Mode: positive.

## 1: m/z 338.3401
57.0706 64 C4H9+
69.0705 77 C5H9+
71.0861 46 C5H11+
81.0703 49 C6H9+
83.0860 100 C6H11+
95.0859 55 C7H11+
97.1016 81 C7H13+
111.1170 51 C8H15+
121.1012 37 C9H13+
135.1167 42 C10H15+
Annotation?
Ion C22H44NO+, likely [M+H]+ of C22H43NO; structure open. Likely class: Fatty Acyls. Confidence 0.95. Retention 9 s.

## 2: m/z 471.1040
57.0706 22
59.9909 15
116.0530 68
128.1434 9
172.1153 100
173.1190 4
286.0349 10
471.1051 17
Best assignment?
Reads as aluminium adduct ion (AlC17H25O12Na+). Confidence 0.61. Retention 12 s.

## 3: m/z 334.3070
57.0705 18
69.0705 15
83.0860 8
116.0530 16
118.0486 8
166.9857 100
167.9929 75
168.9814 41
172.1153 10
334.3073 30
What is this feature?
The ion is C20H41NNaO+. This ion alone may not settle the call. Some main peaks are unassigned, so the spectrum may be mixed. Retention 40 s.

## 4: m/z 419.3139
57.0706 53 C4H9+
71.0861 100 C5H11+
85.1016 62 C6H13+
149.0232 85 C8H5O3+
Identity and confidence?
Ion C26H43O4+, likely [M+H]+ of C26H42O4; structure open. Likely class: Benzene and substituted derivatives. Confidence 0.99. Retention 42 s.
Ranked candidates for C26H42O4 [M+H]+: 30% Diisononyl phthalate, CC(C)CCCCCCOC(=O)c1ccccc1C(=O)OCCCCCCC(C)C; 5% Bis(3,5,5-trimethylhexyl) phthalate, CC(CCOC(=O)c1ccccc1C(=O)OCCC(C)CC(C)(C)C)CC(C)(C)C; 3% bis(2,4-dimethylheptyl) benzene-1,2-dicarboxylate, CCCC(C)CC(C)COC(=O)c1ccccc1C(=O)OCC(C)CC(C)CCC; 62% something else

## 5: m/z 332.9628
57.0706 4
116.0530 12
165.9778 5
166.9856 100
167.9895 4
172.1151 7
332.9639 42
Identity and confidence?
Possibly a dimer of the ion at 166.9856. Formula candidates: C10H6FN2O6S2+, score 0.48. Retention 42 s.

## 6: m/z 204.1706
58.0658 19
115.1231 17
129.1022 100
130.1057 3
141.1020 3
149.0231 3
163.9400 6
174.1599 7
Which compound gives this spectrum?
Formula candidates: C9H22N3O2+, score 0.23. Small ions: 174.1599 C8H20N3O+, 129.1022 C6H13N2O+, 115.1231 C6H15N2+, 58.0658 C3H8N+. Retention 47 s.

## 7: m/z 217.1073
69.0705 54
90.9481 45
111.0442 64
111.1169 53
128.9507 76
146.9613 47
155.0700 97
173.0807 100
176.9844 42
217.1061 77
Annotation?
Ion formula probably C10H17O5+. A better scan would help confirm this. Retention 53 s.

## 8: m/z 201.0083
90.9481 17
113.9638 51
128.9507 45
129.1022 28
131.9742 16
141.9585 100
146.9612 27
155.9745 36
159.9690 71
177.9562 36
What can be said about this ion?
Reads as inorganic or metal-containing ion. Confidence 0.80. Retention 85 s.

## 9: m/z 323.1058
69.0704 9 C5H9+
84.0812 100 C5H10N+
85.1016 8 C6H13+
86.0969 27 C5H12N+
89.0601 14
220.9900 64
223.0055 6 C10H7O4S+
250.0167 14 C11H8NO4S+ loss of C4H11N
306.0791 18 C15H16NO4S+ loss of NH3
323.1048 16 C15H19N2O4S+ (precursor)
What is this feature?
Ion formula probably C15H19N2O4S+. Confidence 0.71. Retention 86 s.

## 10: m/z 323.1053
57.0706 12 C4H9+
84.0812 100 C5H10N+
86.0969 34 C5H12N+
98.9844 15
173.0784 36
205.0159 17
220.9900 67
250.0163 14
306.0795 11 C15H16NO4S+ loss of NH3
323.1054 12 C15H19N2O4S+ (precursor)
Identity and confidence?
Ion formula probably C15H19N2O4S+. A better scan would help confirm this. Confidence 0.70. Retention 107 s.

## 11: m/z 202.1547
86.0605 58 C4H8NO+
86.0968 5 C5H12N+
103.1233 13 C5H15N2+ loss of C4H5NO2
129.1022 34 C6H13N2O+ loss of C3H7NO
131.1178 100 C6H15N2O+ loss of C3H5NO
157.0969 12 C7H13N2O2+ loss of C2H7N
202.1549 17 C9H20N3O2+ (precursor)
What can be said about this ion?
Ion C9H20N3O2+, likely [M+H]+ of C9H19N3O2; structure open. Confidence 0.75. Retention 117 s.
Ranked candidates for C9H19N3O2 [M+H]+: 25% N-[3-(dimethylamino)propyl]-N-(ethylcarbamoyl)formamide, CCNC(=O)N(C=O)CCCN(C)C; 75% something else

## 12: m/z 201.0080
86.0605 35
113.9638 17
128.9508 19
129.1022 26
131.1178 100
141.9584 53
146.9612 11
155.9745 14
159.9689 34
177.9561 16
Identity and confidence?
Reads as inorganic or metal-containing ion. Confidence 0.80. Retention 137 s.

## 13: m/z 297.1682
81.0703 55 C6H9+
85.0652 54 C5H9O+
95.0858 54 C7H11+
99.0443 56 C5H7O2+
111.0443 58 C6H7O2+
111.0807 58 C7H11O+
113.0599 75 C6H9O2+
139.0751 62 C8H11O2+
243.1375 74 C16H19O2+ loss of 3 H2O
261.1477 100
Identity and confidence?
The ion is C16H25O5+. Confidence 0.98. Retention 149 s.

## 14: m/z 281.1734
57.0705 32 C4H9+
109.0649 30 C7H9O+
111.0807 28 C7H11O+
123.0805 27 C8H11O+
149.0233 64 C8H5O3+
150.0265 60
230.8681 30
245.1531 66
263.1638 100 C16H23O3+ loss of H2O
281.1733 39 C16H25O4+ (precursor)
Annotation?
Ion C16H25O4+, likely [M+H]+ of C16H24O4; structure open. Confidence 0.82. Retention 150 s.

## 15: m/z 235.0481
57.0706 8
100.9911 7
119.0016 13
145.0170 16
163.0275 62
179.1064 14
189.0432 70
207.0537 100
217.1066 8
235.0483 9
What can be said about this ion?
Reads as metal adduct ion. Confidence 0.55. Retention 157 s.

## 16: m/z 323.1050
84.0813 100 C5H10N+
86.0969 30 C5H12N+
161.9973 15
163.9759 11
173.0782 32
205.0161 15
220.9902 80
250.0167 17 C11H8NO4S+ loss of C4H11N
306.0784 17
323.1045 18 C15H19N2O4S+ (precursor)
Identity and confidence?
Ion formula probably C15H19N2O4S+. A better scan would help confirm this. Confidence 0.70. Retention 180 s.

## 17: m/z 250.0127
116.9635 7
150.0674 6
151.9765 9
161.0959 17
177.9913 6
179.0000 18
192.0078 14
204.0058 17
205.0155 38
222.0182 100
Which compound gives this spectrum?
Formula candidates: C6H8N3O6S+, score 0.11. Neutral losses: CO to 222.0182. Retention 183 s.

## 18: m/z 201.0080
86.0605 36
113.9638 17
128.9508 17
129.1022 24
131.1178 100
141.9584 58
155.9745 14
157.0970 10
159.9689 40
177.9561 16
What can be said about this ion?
Reads as inorganic or metal-containing ion. Confidence 0.80. Retention 198 s.

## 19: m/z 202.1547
86.0605 60 C4H8NO+
86.0969 4 C5H12N+
103.1233 12 C5H15N2+ loss of C4H5NO2
129.1023 33 C6H13N2O+ loss of C3H7NO
131.1179 100 C6H15N2O+ loss of C3H5NO
157.0970 12 C7H13N2O2+ loss of C2H7N
202.1549 16 C9H20N3O2+ (precursor)
What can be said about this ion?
Ion C9H20N3O2+, likely [M+H]+ of C9H19N3O2; structure open. Confidence 0.75. Retention 209 s.
Ranked candidates for C9H19N3O2 [M+H]+: 25% N-[3-(dimethylamino)propyl]-N-(ethylcarbamoyl)formamide, CCNC(=O)N(C=O)CCCN(C)C; 75% something else

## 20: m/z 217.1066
69.0705 50 C5H9+
90.9481 39
111.0442 58 C6H7O2+
111.1170 48 C8H15+
128.9508 67
135.9453 25
146.9613 38
155.0701 90 C8H11O3+ loss of C2H6O2
173.0807 100 C8H13O4+ loss of C2H4O
217.1064 70 C10H17O5+ (precursor)
What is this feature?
Ion formula probably C10H17O5+. Confidence 0.57. Retention 211 s.
Ranked candidates for C10H16O5 [M+H]+: 14% Lactone G (AA-DEG), O=C1CCCCC(=O)OCCOCCO1; 86% something else

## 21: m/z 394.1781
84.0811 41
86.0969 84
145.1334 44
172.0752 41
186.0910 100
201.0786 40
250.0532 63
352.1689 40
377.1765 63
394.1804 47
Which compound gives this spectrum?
Neutral losses: C2H2O to 352.1689. Small ions: 145.1334 C7H17N2O+, 86.0969 C5H12N+, 84.0811 C5H10N+. Often a marker: 84.0811 (lysine or pipecolate immonium); isomers are possible. Retention 221 s.

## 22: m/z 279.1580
57.0706 15 C4H9+
149.0232 100 C8H5O3+
150.0265 5
177.9921 4
222.0182 10
Annotation?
Ion C16H23O4+, likely [M+H]+ of C16H22O4; structure open. Likely class: Benzene and substituted derivatives. A better scan would help confirm this. Confidence 0.76. Retention 230 s.
Ranked candidates for C16H22O4 [M+H]+: 15% Diisobutyl phthalate, CC(C)COC(=O)c1ccccc1C(=O)OCC(C)C; 9% Dibutyl phthalate, CCCCOC(=O)c1ccccc1C(=O)OCCCC; 9% Octyl hydrogen phthalate, CCCCCCCCOC(=O)c1ccccc1C(=O)O; 67% something else

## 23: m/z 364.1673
57.0706 68 C4H9+
86.0969 85 C5H12N+
113.1074 19 C6H13N2+
149.0232 100 C8H5O3+
150.0264 12
170.0963 35 C12H12N+
174.0911 29 C11H12NO+
186.0909 13 C12H12NO+
252.0686 32 C12H14NO3S+
364.1687 13 C18H26N3O3S+ (precursor)
What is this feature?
Ion C18H26N3O3S+, likely [M+H]+ of C18H25N3O3S; structure open. A better scan would help confirm this. Confidence 0.74. Retention 237 s.

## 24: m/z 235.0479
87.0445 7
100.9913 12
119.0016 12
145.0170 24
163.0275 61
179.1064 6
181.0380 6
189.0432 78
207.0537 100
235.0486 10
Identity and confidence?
Reads as metal adduct ion. Confidence 0.90. Retention 241 s.

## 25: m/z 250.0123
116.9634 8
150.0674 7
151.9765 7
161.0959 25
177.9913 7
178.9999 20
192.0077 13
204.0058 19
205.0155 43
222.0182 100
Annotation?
Formula candidates: C6H8N3O6S+, score 0.24. Neutral losses: CO to 222.0182. Retention 241 s.

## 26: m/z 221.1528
57.0706 52 C4H9+
109.1013 23 C8H13+
111.0806 46 C7H11O+
137.0959 41 C9H13O+ loss of C5H8O
153.0907 23 C9H13O2+ loss of C5H8
161.0959 25 C11H13O+ loss of C3H8O
165.0909 32 C10H13O2+ loss of C4H8
175.1479 29 C13H19+ loss of CH2O2
193.0649 100
193.1585 53 C13H21O+ loss of CO
Best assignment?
Ion C14H21O2+, likely [M+H]+ of C14H20O2; structure open. Confidence 0.92. Retention 242 s.
Ranked candidates for C14H20O2 [M+H]+: 15% 2,6-Di-tert-butyl-1,4-benzoquinone, CC(C)(C)C1=CC(=O)C=C(C(C)(C)C)C1=O; 15% 3,5-Di-tert-butyl-o-benzoquinone, CC(C)(C)C1=CC(=O)C(=O)C(C(C)(C)C)=C1; 5% CC(C)(C)C1=CC(=O)C(C(C)(C)C)=CC1=O; 65% something else

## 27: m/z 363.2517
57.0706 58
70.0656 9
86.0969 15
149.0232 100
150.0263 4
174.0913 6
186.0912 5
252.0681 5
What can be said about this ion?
Small ions: 86.0969 C5H12N+, 70.0656 C4H8N+. Retention 250 s.

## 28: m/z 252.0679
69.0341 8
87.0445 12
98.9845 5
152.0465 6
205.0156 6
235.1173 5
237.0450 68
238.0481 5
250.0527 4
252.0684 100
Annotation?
Reads as iron adduct ion (FeC11H18NO2+). Confidence 0.61. Retention 257 s.

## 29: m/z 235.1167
69.0341 100 C4H5O+
87.0445 95 C4H7O2+
97.0653 14 C6H9O+
99.0444 28 C5H7O2+
111.0442 19 C6H7O2+
129.0546 14 C6H9O3+
145.0172 15
163.0276 40
189.0433 47
207.0538 57
Best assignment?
Ion C10H19O6+, likely [M+H]+ of C10H18O6; structure open. Confidence 0.87. Retention 264 s.

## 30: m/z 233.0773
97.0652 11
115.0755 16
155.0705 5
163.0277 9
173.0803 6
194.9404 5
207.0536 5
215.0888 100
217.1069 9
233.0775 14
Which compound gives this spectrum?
Small ions: 115.0755 C6H11O2+, 97.0652 C6H9O+. Retention 266 s.

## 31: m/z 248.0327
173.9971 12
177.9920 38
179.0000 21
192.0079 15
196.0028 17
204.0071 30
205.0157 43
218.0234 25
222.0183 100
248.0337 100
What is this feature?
Formula candidates: C7H10N3O5S+, score 0.75. Top candidate: [M+H]+ of C7H9N3O5S. Under C7H10N3O5S+: fragments: 222.0183 C5H8N3O5S+, 218.0234 C6H8N3O4S+, 204.0071 C5H6N3O4S+, 196.0028 C3H6N3O5S+, 192.0079 C4H6N3O4S+, 177.9920 C3H4N3O4S+, 173.9971 C4H4N3O3S+. Neutral losses: CH2O to 218.0234. Retention 274 s.

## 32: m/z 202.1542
86.0605 64 C4H8NO+
86.0970 5 C5H12N+
103.1232 13 C5H15N2+ loss of C4H5NO2
129.1023 21 C6H13N2O+ loss of C3H7NO
131.1179 100 C6H15N2O+ loss of C3H5NO
157.0971 12 C7H13N2O2+ loss of C2H7N
202.1548 15 C9H20N3O2+ (precursor)
Which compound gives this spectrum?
Ion C9H20N3O2+, likely [M+H]+ of C9H19N3O2; structure open. Confidence 0.75. Retention 280 s.
Ranked candidates for C9H19N3O2 [M+H]+: 25% N-[3-(dimethylamino)propyl]-N-(ethylcarbamoyl)formamide, CCNC(=O)N(C=O)CCCN(C)C; 75% something else

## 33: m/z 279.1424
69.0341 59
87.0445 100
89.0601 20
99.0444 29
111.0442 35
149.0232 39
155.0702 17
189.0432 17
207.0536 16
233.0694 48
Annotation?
Small ions: 111.0442 C6H7O2+, 99.0444 C5H7O2+, 89.0601 C4H9O2+, 87.0445 C4H7O2+, 69.0341 C4H5O+. Often a marker: 89.0601 (polyethylene glycol unit); isomers are possible. Retention 291 s.

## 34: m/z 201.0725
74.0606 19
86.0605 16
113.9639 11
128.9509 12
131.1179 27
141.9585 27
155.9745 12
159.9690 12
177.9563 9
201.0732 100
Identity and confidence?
No confident match or formula. Retention 291 s.

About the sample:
Source given for the study: environmental samples
Method: carboxylic derivatization
Study: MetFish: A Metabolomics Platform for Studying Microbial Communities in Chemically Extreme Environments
